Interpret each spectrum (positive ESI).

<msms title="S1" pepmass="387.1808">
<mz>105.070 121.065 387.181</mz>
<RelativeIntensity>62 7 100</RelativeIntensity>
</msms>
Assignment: Ion C22H27O6+, likely [M+H]+ of C22H26O6; structure open. Observed at 0.5 min.
Possible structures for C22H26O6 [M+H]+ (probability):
  Cc1ccc(C2OC3COC(c4ccc(C)cc4)OC3C(C(O)CO)O2)cc1: 0.51
  Cc1ccc(C2OCC(C3OC(c4ccc(C)cc4)OC3C(O)CO)O2)cc1: 0.05
  Cc1ccc(C2OCC(C(O)C(O)C3COC(c4ccc(C)cc4)O3)O2)cc1: 0.04
  none of these: 0.40
Annotated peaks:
  105.070 C8H9+
  121.065 C8H9O+
  387.181 precursor

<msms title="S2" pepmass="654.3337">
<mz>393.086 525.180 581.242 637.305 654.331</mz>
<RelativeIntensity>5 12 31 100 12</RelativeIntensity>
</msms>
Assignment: [M+NH4]+ of C33H50O8P2; best candidate, uncertain: CC(C)(C)c1ccc(OP2(=O)OCC3(CO2)COP(=O)(Oc2ccc(C(C)(C)C)cc2C(C)(C)C)OC3)c(C(C)(C)C)c1. Observed at 2.5 min.
Possible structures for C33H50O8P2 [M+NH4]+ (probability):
  CC(C)(C)c1ccc(OP2(=O)OCC3(CO2)COP(=O)(Oc2ccc(C(C)(C)C)cc2C(C)(C)C)OC3)c(C(C)(C)C)c1: 0.63
  none of these: 0.37
Annotated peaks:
  393.086 C15H23O8P2+
  525.180 C25H35O8P2+
  581.242 C29H43O8P2+
  637.305 C33H51O8P2+
  654.331 precursor

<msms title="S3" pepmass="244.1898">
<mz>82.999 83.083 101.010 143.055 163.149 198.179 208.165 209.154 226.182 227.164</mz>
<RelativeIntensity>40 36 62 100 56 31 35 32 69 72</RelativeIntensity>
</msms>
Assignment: Ion formula probably C13H26NO3+. Observed at 3.0 min.

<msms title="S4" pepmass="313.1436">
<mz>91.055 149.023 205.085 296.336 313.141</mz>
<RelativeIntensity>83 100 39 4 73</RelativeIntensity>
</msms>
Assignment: [M+H]+ of C19H20O4; probably Benzyl butyl phthalate, CCCCOC(=O)c1ccccc1C(=O)OCc1ccccc1 or a near isomer. Class: Benzene and substituted derivatives. Observed at 2.8 min.
Possible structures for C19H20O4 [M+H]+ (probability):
  Benzyl butyl phthalate, CCCCOC(=O)c1ccccc1C(=O)OCc1ccccc1: 0.44
  none of these: 0.56
Annotated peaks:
  91.055 C7H7+
  149.023 C8H5O3+
  205.085 C12H13O3+
  313.141 precursor

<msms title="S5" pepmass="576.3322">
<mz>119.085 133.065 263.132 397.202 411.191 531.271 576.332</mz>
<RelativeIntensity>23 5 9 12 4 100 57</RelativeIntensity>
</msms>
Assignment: Mass differences fit C2H7N to 531.271. Small ions: 119.085 C9H11+. Observed at 3.0 min.

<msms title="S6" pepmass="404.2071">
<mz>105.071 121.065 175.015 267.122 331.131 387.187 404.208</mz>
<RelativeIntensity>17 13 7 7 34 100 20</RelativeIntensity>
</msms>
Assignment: Ion formula probably C22H30NO6+. Much of the strong signal is not assigned to this ion. Observed at 0.6 min.

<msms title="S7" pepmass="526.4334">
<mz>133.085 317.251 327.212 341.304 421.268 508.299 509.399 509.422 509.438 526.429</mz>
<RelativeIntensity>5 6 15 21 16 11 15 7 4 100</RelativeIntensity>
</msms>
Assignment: Ion formula probably C27H60NO8+. This scan alone may not settle the call. Observed at 1.8 min.

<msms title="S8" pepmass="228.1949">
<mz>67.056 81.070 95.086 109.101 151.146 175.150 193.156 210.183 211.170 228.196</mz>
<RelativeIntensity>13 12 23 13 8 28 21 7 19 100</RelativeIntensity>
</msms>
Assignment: The ion is C13H26NO2+. This scan alone may not settle the call. Observed at 3.0 min.

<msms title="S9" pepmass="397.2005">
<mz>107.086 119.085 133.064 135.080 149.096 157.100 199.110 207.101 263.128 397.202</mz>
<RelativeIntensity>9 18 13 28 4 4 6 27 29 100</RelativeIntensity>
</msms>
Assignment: Ion formula probably C24H29O5+. Observed at 1.1 min.
Possible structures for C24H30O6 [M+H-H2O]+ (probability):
  Dimethyldibenzylidene sorbitol, Cc1ccc(C2OC3COC(c4ccc(C)c(C)c4)OC3C(C(O)CO)O2)cc1C: 0.10
  Cc1cc(C)cc(C2OC3COC(c4cc(C)cc(C)c4)OC3C(C(O)CO)O2)c1: 0.03
  none of these: 0.87
Annotated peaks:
  107.086 C8H11+
  119.085 C9H11+
  133.064 C9H9O+
  135.080 C9H11O+
  149.096 C10H13O+
  157.100 C12H13+
  199.110 C14H15O+
  207.101 C12H15O3+
  263.128 C15H19O4+
  397.202 precursor

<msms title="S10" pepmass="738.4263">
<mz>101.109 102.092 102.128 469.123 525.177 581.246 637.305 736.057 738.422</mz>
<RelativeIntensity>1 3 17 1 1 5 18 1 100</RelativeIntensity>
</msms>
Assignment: Small ions: 102.128 C6H16N+, 101.109 C5H13N2+. Observed at 2.5 min.

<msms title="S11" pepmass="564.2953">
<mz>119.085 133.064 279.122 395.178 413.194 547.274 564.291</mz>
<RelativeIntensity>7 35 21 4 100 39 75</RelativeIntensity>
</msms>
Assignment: Ion C33H42NO7+, likely [M+NH4]+ of C33H38O7; structure open. Observed at 1.2 min.
Annotated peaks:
  119.085 C9H11+
  133.064 C9H9O+
  279.122 C15H19O5+
  413.194 C24H29O6+
  564.291 precursor

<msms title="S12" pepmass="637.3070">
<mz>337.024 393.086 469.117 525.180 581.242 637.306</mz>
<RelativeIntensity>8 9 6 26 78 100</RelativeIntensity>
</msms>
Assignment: Ion formula probably C33H51O8P2+. Another ion of the same compound would help confirm this. Observed at 2.5 min.
Annotated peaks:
  393.086 C15H23O8P2+
  469.117 C21H27O8P2+
  525.180 C25H35O8P2+
  581.242 C29H43O8P2+
  637.306 precursor

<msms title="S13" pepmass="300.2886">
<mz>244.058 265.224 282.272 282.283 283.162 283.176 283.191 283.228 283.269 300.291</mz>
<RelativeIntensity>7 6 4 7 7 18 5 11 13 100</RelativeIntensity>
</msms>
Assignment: Ion formula probably C18H38NO2+. Observed at 2.6 min.

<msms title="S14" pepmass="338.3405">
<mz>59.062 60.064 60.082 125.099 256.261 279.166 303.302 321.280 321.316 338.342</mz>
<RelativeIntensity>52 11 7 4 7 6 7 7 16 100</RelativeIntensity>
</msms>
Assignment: Ion formula probably C22H44NO+. This spectrum alone may not be enough to confirm it. Observed at 3.0 min.

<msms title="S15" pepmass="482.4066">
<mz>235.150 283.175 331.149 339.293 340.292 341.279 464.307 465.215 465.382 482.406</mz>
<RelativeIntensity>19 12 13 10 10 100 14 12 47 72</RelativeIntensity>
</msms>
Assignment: Ion formula probably C25H56NO7+. This spectrum alone may not be enough to confirm it. Observed at 1.8 min.

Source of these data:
Species: Homo sapiens
Study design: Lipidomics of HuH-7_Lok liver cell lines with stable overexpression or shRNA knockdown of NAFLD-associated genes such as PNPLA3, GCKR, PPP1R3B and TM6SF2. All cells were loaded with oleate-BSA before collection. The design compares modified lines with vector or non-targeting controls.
Material: HuH-7_Lok liver cell line cells
Strain: HuH-7_Lok
Treatment: BSA-oleate
Medium: delipidated serum DMEM
Dose: 200 µM oleate for 24 h
Genotype: PNPLA3 I148M variant overexpression
Dataset: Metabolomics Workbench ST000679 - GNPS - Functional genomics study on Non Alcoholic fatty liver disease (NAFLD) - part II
